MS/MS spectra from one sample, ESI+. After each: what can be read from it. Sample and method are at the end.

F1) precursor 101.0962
55.055 943 C4H7+ (loss of C2H6O)
56.965 248
57.070 244 C4H9+ (loss of C2H4O)
59.049 579 C3H7O+ (loss of C3H6)
70.013 135
79.018 206
83.086 999 C6H11+ (loss of H2O)
89.002 118
101.097 228 C6H13O+ precursor
Interpretation: Likely formula C6H12O ([M+H]+, ion C6H13O+). The spectrum may be mixed. Retention time: 17.2 min. Collision energy 30.

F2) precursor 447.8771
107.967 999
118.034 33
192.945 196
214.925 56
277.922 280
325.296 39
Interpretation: Reads as salt cluster ion (N5O15Na6+). Retention time: 17.3 min. Collision energy 30.

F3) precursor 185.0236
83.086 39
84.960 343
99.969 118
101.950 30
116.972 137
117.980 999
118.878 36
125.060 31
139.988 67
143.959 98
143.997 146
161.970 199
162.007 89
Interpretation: Reads as inorganic or metal-containing ion. The spectrum may be mixed. Retention time: 17.3 min. Collision energy 30.

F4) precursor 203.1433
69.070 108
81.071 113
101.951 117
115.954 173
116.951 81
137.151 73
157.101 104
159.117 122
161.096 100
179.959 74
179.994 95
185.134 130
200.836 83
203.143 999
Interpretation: Composition C14H19O+; not identified further. This scan alone may not settle the call. Retention time: 17.3 min. Collision energy 30.

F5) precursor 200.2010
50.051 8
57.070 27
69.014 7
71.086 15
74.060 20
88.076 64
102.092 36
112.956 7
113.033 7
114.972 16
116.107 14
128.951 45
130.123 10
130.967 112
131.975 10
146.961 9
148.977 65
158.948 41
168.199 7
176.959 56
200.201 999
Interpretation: Likely formula C12H25NO ([M+H]+, ion C12H26NO+). Retention time: 17.2 min. Collision energy 30.

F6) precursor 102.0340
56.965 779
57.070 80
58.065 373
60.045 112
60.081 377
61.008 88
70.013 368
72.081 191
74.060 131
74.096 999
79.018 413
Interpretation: Not annotated. The spectrum may be mixed. Retention time: 17.2 min. Collision energy 30.

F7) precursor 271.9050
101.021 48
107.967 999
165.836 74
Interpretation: Reads as inorganic or metal-containing ion. This scan alone may not settle the call. Retention time: 17.2 min. Collision energy 30.

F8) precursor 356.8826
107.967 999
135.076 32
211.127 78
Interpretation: Reads as inorganic or metal-containing ion. The spectrum may be mixed. Retention time: 17.2 min. Collision energy 30.

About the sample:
MS platform: Thermo Q Exactive Orbitrap
Run type: pooled QC
This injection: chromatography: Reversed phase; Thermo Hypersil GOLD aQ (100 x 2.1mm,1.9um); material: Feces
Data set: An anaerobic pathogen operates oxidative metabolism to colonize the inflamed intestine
